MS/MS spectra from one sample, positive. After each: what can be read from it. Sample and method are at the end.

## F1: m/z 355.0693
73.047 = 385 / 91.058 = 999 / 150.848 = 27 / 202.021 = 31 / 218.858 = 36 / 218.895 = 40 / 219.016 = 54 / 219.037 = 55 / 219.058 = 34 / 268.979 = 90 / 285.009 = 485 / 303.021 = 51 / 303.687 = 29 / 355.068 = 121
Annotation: Likely siloxane background ion. tR 13 s.

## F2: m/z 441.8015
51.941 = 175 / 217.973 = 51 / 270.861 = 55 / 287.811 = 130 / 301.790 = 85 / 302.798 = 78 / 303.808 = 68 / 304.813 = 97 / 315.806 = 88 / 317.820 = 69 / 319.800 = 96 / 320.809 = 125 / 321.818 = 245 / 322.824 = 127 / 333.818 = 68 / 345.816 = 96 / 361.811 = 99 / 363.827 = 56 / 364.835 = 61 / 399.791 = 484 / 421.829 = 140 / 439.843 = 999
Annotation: Likely inorganic or metal-containing ion. tR 44 s.

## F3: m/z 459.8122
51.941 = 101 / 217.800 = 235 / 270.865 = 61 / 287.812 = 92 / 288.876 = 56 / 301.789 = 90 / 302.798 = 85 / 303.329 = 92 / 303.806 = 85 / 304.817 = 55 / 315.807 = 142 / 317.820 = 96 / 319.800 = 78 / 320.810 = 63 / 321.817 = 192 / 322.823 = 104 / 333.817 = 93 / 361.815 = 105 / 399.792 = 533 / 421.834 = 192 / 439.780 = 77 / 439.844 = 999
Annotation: Likely inorganic or metal-containing ion. tR 49 s.

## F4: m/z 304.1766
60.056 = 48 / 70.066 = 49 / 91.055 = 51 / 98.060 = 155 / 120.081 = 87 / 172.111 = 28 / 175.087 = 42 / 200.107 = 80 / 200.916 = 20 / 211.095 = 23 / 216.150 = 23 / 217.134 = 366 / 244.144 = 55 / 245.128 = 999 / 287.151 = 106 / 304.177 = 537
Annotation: Likely N=C(N)NCCCC1NC(=O)C(Cc2ccccc2)NC1=O or a close isomer (C15H21N5O2, [M+H]+). tR 50 s.
Fragment ions: 70.066 C4H8N+ | 91.055 C7H7+ | 98.060 C5H8NO+ | 120.081 C8H10N+ (C7H12N4O2 lost) | 175.087 C10H11N2O+ (C5H11N3O lost) | 217.134 C13H17N2O+ (C2H5N3O lost) | 245.128 C14H17N2O2+ (CH5N3 lost) | 287.151 C15H19N4O2+ (NH3 lost) | 304.177 C15H22N5O2+ precursor
Structure candidates for C15H21N5O2 [M+H]+, most likely first: N=C(N)NCCCC1NC(=O)C(Cc2ccccc2)NC1=O (0.75) | not listed (0.25)

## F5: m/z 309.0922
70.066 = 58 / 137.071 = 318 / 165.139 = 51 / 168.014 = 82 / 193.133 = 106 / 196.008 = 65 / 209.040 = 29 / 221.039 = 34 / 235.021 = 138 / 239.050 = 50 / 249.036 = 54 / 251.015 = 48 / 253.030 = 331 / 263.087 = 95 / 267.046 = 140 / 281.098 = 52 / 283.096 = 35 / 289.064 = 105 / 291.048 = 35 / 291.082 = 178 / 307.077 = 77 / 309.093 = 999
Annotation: Precursor loses H2O to 291.082, C3H6 to 267.046, CH2O2 to 263.087, C4H8 to 253.030. Low-mass fragments fit 137.071 C7H9N2O+, 70.066 C4H8N+. Commonly read as 70.066 (proline immonium), though other structures fit. No formula scored well. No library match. tR 51 s.

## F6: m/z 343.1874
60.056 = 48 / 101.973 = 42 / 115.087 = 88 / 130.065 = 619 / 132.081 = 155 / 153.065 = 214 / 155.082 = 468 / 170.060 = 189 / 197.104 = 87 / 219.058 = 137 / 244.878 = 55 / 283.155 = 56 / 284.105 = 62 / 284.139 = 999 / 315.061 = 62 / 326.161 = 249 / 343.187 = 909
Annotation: [M+H]+ of C17H22N6O2; a weak lead is NC(N)=NCCCC1NC(=O)C(Cc2c[nH]c3ccccc23)NC1=O or something close to it. tR 57 s.
Fragment ions: 115.087 C5H11N2O+ | 130.065 C9H8N+ | 132.081 C9H10N+ | 153.065 C5H7N5O+• | 155.082 C7H11N2O2+ (C10H12N4 lost) | 170.060 C11H8NO+ (C6H15N5O lost) | 197.104 C8H13N4O2+ (C9H10N2 lost) | 283.155 C16H19N4O+ (CH4N2O lost) | 284.139 C16H18N3O2+ (CH5N3 lost) | 326.161 C17H20N5O2+ (NH3 lost) | 343.187 C17H23N6O2+ precursor
Structure candidates for C17H22N6O2 [M+H]+, most likely first: NC(N)=NCCCC1NC(=O)C(Cc2c[nH]c3ccccc23)NC1=O (0.56) | not listed (0.44)

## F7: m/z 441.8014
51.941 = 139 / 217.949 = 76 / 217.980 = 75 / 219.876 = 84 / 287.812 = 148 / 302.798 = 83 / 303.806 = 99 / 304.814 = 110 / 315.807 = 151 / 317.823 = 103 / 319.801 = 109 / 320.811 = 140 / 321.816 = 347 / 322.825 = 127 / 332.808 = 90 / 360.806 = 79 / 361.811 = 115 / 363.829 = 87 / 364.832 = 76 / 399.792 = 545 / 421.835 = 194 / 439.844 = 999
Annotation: Likely inorganic or metal-containing ion. tR 65 s.

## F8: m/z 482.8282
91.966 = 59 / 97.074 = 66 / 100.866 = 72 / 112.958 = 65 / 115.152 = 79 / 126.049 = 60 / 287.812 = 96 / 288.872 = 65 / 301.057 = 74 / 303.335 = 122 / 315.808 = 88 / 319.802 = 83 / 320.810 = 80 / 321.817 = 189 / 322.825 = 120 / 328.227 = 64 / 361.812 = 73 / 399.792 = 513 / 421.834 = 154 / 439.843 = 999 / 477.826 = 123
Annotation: Likely inorganic or metal-containing ion. tR 65 s.

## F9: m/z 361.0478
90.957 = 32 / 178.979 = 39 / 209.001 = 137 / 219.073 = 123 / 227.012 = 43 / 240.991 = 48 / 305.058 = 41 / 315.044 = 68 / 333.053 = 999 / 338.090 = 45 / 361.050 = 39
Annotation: Precursor loses CO to 333.053. Formula candidates: C18H14ClO6+ (68% of fragment height). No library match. tR 66 s.

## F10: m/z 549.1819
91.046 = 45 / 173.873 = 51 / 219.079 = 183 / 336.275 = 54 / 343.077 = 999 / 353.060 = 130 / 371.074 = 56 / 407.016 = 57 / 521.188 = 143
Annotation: Precursor loses CO to 521.188. Formula candidates: C31H30N2NaO4S+ (79% of fragment height). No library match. tR 66 s.

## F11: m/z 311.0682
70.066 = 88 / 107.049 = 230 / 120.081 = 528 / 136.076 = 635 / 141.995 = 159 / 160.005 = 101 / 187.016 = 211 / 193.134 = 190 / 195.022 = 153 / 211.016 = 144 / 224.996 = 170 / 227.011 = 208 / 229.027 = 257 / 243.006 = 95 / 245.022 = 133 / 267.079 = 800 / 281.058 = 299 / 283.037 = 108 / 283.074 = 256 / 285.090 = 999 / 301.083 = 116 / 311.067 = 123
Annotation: Likely iron adduct ion: FeC12H19N2O4+. tR 67 s.

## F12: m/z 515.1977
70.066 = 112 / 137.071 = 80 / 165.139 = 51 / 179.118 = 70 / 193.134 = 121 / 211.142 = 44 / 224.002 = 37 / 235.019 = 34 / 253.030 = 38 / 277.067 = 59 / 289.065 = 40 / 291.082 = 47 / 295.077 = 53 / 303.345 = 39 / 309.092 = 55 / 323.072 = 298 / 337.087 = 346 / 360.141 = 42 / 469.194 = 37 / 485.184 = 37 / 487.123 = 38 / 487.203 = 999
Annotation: Precursor loses CO to 487.203. Low-mass fragments fit 137.071 C7H9N2O+, 70.066 C4H8N+. Formula candidates: C28H32N2NaO4S+ (87% of fragment height). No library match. tR 67 s.

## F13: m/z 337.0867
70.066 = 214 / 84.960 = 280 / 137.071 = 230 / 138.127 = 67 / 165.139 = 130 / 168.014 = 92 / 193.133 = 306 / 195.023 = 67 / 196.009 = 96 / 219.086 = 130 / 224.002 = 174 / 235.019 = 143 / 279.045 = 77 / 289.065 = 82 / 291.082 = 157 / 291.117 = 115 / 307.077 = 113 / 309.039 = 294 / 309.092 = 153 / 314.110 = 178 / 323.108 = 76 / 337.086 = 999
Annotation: Likely metal adduct ion. tR 73 s.

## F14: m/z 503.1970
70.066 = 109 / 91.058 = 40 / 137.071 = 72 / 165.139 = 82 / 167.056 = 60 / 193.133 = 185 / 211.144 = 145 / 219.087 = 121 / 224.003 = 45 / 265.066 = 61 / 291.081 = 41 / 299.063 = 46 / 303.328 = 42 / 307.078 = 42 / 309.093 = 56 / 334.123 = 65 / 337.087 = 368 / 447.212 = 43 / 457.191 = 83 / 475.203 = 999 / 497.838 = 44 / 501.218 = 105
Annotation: Precursor loses CO to 475.203. Low-mass fragments fit 165.139 C10H17N2+, 137.071 C7H9N2O+, 70.066 C4H8N+. No formula scored well. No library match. tR 78 s.

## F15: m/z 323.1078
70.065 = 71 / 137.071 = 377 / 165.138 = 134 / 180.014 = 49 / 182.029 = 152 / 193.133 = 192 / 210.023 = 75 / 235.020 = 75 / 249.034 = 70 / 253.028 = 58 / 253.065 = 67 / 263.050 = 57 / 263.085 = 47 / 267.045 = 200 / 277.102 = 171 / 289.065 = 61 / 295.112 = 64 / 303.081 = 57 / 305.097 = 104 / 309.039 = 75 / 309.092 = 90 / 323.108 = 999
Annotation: Precursor loses CH2O2 to 277.102. Low-mass fragments fit 137.071 C7H9N2O+, 70.065 C4H8N+. Commonly read as 70.065 (proline immonium), though other structures fit. No formula scored well. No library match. tR 79 s.

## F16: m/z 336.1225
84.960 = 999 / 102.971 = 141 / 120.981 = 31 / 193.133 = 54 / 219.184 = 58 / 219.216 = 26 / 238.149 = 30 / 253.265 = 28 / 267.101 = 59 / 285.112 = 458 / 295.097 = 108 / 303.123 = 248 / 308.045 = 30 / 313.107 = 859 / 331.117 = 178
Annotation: Likely calcium adduct ion: CaC14H22N3O4+. tR 80 s.

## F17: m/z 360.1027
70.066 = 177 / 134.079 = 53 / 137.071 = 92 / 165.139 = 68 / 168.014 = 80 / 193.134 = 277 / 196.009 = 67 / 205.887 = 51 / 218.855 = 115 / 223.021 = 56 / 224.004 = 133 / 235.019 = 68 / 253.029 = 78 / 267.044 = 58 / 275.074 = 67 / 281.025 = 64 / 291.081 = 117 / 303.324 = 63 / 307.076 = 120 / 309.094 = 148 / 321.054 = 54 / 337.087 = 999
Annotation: Low-mass fragments fit 137.071 C7H9N2O+, 70.066 C4H8N+. Commonly read as 70.066 (proline immonium), though other structures fit. No formula scored well. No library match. tR 81 s.

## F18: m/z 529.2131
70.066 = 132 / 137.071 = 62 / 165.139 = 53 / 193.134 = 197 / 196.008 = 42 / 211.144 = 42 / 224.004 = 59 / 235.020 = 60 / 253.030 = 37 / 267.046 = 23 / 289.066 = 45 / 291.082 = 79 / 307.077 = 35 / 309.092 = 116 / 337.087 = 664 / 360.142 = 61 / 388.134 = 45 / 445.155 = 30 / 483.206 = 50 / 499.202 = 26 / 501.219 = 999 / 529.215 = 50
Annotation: Precursor loses CO to 501.219. Low-mass fragments fit 165.139 C10H17N2+, 70.066 C4H8N+. No formula scored well. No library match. tR 82 s.

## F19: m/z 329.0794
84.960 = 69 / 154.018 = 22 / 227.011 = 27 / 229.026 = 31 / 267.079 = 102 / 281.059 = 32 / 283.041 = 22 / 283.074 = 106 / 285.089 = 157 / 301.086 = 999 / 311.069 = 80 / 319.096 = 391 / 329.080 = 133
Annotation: Precursor loses CO to 301.086, CH2O2 to 283.074. No formula scored well. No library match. tR 91 s.

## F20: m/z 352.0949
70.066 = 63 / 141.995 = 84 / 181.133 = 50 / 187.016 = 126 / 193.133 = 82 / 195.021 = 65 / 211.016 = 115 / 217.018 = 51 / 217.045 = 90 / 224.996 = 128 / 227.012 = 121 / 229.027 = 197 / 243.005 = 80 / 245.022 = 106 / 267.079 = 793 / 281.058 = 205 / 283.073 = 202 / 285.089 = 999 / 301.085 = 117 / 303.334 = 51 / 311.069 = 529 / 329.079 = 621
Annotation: Likely iron adduct ion: FeC14H22N3O4+. tR 91 s.

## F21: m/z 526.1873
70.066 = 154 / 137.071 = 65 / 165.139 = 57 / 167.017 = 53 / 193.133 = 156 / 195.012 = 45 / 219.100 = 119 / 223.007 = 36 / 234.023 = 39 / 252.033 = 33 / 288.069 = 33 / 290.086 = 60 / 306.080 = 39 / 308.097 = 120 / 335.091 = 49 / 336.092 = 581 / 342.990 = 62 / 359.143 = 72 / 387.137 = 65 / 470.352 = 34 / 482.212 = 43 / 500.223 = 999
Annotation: Low-mass fragments fit 165.139 C10H17N2+, 137.071 C7H9N2O+, 70.066 C4H8N+. Commonly read as 70.066 (proline immonium), though other structures fit. No formula scored well. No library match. tR 93 s.

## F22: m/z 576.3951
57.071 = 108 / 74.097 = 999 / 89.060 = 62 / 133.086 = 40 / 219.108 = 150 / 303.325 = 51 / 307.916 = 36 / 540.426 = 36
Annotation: Low-mass fragments fit 89.060 C4H9O2+, 74.097 C4H12N+. No formula scored well. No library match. tR 95 s.

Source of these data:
Species: Staphylococcus
Instrument: Q Exactive HF
Preparation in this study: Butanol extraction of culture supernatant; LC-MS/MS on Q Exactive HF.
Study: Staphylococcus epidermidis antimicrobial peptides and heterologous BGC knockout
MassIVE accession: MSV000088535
